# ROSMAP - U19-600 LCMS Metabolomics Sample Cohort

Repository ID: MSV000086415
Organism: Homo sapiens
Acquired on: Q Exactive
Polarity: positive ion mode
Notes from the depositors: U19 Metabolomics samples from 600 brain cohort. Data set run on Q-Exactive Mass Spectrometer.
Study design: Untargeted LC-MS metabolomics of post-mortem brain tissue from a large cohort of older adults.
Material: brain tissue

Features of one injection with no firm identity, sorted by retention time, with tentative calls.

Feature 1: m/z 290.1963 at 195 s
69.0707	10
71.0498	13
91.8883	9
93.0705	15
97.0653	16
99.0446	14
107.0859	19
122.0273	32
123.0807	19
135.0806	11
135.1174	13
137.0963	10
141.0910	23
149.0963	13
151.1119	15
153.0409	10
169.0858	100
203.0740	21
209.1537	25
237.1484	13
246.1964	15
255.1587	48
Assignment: C14H28NO5+; most likely C14H24O5 as [M+NH4]+. No structure assigned.
Peaks:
- 69.0707 C5H9+
- 71.0498 C4H7O+
- 93.0705 C7H9+ (C7H19NO5 lost)
- 97.0653 C6H9O+ (C8H19NO4 lost)
- 99.0446 C5H7O2+ (C9H21NO3 lost)
- 107.0859 C8H11+ (C6H17NO5 lost)
- 123.0807 C8H11O+ (C6H17NO4 lost)
- 135.0806 C9H11O+ (C5H17NO4 lost)
- 135.1174 C10H15+ (C4H13NO5 lost)
- 137.0963 C9H13O+ (C5H15NO4 lost)
- 141.0910 C8H13O2+ (C6H15NO3 lost)
- 149.0963 C10H13O+ (C4H15NO4 lost)
- 151.1119 C10H15O+ (C4H13NO4 lost)
- 209.1537 C13H21O2+ (CH7NO3 lost)
- 237.1484 C14H21O3+ (2 H2O + NH3 lost)

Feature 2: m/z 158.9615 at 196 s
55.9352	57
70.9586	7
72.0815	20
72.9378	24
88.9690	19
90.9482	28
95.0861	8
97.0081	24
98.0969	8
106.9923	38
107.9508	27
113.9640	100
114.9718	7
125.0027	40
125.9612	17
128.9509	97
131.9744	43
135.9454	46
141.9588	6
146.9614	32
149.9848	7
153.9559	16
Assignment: Reads as inorganic or metal-containing ion.

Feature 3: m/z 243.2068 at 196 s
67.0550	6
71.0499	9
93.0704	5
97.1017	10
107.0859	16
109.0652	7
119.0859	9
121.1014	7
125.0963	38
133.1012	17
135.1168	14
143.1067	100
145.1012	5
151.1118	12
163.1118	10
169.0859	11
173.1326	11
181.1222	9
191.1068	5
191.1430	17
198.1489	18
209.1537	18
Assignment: Ion formula probably C13H27N2O2+. The call may need more than this one scan.
Peaks:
- 67.0550 C5H7+ (C8H20N2O2 lost)
- 71.0499 C4H7O+ (C9H20N2O lost)
- 93.0704 C7H9+ (C6H18N2O2 lost)
- 97.1017 C7H13+ (C6H14N2O2 lost)
- 107.0859 C8H11+ (C5H16N2O2 lost)
- 109.0652 C7H9O+ (C6H18N2O lost)
- 119.0859 C9H11+ (C4H16N2O2 lost)
- 121.1014 C9H13+ (C4H14N2O2 lost)
- 125.0963 C8H13O+ (C5H14N2O lost)
- 133.1012 C10H13+ (C3H14N2O2 lost)
- 135.1168 C10H15+ (C3H12N2O2 lost)
- 143.1067 C8H15O2+ (C5H12N2 lost)
- 151.1118 C10H15O+ (C3H12N2O lost)
- 198.1489 C11H20NO2+ (C2H7N lost)
Possible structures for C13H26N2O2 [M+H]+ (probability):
- N-[4-(butanoylamino)butyl]-3-methylbutanamide, CCCC(=O)NCCCCNC(=O)CC(C)C, p=0.15
- CCCCC(=O)NCCCCNC(=O)CCC (in silico), p=0.03
- not listed, p=0.82
